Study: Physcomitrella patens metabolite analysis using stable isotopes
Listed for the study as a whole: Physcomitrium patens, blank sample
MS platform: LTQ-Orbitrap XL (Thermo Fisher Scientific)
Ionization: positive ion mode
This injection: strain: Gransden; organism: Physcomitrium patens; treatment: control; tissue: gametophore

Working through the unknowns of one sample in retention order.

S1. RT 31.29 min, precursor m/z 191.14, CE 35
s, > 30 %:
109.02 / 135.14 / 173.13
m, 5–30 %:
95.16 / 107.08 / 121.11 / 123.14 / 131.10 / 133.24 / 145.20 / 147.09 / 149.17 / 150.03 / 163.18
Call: Tentative composition C13H19O+. The call may need more than this one scan.

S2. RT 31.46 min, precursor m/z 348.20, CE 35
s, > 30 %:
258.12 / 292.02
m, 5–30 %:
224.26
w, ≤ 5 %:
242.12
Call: Tentative composition C16H30NO7+. The call may need more than this one scan.

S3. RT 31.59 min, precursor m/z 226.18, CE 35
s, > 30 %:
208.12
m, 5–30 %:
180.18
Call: Tentative composition C13H24NO2+. This ion alone may not settle the call.

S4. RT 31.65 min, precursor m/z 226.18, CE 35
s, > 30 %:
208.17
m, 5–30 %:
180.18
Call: Tentative composition C13H24NO2+. This ion alone may not settle the call. (p = 0.85)

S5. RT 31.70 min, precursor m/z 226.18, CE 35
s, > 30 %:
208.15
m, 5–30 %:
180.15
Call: Ion formula C13H24NO2+; adduct and structure open. This ion alone may not settle the call.

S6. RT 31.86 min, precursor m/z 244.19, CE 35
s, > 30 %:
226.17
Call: Ion formula C13H26NO3+; adduct and structure open. A better scan would help confirm this.

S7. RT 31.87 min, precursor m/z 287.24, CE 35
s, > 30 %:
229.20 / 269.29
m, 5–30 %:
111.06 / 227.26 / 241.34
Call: Tentative composition C20H31O+. The call may need more than this one scan.

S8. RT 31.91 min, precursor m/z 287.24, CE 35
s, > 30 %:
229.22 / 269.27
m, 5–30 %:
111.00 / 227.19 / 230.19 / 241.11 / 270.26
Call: Tentative composition C20H31O+. The call may need more than this one scan.

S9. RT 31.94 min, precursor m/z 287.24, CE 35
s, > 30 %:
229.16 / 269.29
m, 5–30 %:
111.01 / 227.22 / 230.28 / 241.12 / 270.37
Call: Tentative composition C20H31O+. The call may need more than this one scan.

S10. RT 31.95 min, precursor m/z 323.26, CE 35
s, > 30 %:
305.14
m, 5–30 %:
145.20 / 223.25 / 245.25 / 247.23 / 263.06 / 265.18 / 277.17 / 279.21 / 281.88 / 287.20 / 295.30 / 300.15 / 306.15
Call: Tentative composition C20H35O3+. The call may need more than this one scan.

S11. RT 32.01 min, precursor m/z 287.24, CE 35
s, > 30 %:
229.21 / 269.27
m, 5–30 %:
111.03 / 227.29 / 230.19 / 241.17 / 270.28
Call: Tentative composition C20H31O+. The call may need more than this one scan.

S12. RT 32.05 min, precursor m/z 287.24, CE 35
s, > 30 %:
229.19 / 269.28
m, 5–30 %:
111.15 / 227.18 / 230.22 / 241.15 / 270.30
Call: Tentative composition C20H31O+. The call may need more than this one scan.

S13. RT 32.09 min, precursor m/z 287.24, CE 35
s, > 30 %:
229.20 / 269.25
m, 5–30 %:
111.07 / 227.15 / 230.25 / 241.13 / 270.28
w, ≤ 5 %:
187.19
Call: Tentative composition C20H31O+. The call may need more than this one scan.

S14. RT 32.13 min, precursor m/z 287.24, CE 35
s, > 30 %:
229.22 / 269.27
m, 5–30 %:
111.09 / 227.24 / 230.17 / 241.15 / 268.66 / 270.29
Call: Tentative composition C20H31O+. The call may need more than this one scan.

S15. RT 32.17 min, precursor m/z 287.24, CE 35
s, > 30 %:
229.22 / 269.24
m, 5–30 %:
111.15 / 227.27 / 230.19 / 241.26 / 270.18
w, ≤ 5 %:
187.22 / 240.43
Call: Tentative composition C20H31O+. The call may need more than this one scan.

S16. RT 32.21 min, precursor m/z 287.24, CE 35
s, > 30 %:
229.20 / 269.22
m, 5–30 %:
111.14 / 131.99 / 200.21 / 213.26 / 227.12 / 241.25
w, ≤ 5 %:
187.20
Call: Tentative composition C20H31O+. The call may need more than this one scan.

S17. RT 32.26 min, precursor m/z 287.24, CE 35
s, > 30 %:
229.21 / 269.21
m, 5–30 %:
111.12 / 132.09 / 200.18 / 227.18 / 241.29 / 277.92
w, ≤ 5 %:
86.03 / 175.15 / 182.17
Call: Tentative composition C20H31O+. The call may need more than this one scan.

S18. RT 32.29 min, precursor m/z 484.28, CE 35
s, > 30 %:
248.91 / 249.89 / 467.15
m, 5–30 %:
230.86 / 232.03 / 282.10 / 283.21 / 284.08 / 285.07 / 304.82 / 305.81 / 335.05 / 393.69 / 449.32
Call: Tentative composition C22H38N5O7+. The call may need more than this one scan.

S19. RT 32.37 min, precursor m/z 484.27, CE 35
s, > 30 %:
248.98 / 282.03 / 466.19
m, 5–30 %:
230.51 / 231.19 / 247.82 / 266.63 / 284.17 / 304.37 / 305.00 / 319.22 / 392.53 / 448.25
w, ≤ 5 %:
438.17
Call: Tentative composition C22H38N5O7+. The call may need more than this one scan.

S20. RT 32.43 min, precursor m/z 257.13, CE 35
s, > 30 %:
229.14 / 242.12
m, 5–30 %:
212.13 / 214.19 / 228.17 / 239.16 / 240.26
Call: Tentative composition C15H17N2O2+. The call may need more than this one scan.

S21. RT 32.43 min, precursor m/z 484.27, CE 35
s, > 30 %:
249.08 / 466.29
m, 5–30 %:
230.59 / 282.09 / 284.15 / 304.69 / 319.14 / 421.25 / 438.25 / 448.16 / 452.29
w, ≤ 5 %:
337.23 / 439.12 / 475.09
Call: Tentative composition C22H38N5O7+. The call may need more than this one scan.

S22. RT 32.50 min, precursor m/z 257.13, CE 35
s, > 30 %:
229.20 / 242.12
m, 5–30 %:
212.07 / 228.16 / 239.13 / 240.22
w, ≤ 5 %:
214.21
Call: Tentative composition C15H17N2O2+. The call may need more than this one scan.

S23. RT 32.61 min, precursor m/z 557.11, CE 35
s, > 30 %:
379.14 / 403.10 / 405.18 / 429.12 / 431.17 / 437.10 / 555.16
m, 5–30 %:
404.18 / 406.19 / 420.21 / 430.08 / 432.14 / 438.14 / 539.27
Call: Tentative composition C30H21O11+. The call may need more than this one scan.

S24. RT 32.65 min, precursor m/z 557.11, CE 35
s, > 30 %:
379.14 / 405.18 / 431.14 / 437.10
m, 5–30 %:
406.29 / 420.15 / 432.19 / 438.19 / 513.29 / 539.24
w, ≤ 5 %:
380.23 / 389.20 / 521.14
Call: Tentative composition C30H21O11+. The call may need more than this one scan.

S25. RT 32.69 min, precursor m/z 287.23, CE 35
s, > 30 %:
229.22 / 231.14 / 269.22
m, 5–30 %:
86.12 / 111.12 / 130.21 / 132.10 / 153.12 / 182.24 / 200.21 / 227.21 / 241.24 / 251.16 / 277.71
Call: Tentative composition C15H31N2O3+. The call may need more than this one scan.

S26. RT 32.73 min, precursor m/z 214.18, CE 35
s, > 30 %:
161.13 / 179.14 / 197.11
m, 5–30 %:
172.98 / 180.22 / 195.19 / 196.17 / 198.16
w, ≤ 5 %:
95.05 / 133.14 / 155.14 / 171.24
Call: Tentative composition C12H24NO2+. The call may need more than this one scan.

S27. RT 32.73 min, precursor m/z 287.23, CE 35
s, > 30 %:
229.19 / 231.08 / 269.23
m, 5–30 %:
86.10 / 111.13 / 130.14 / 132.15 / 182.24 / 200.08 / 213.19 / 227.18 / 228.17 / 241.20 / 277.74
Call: Tentative composition C15H31N2O3+. The call may need more than this one scan.

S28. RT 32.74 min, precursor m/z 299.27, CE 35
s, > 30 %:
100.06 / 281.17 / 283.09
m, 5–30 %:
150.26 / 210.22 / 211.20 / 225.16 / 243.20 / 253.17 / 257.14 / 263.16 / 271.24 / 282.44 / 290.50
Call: Tentative composition C17H35N2O2+. The call may need more than this one scan.

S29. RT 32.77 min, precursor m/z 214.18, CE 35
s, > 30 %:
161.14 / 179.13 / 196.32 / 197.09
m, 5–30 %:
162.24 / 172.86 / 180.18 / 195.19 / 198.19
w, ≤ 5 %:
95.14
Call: Tentative composition C12H24NO2+. The call may need more than this one scan.
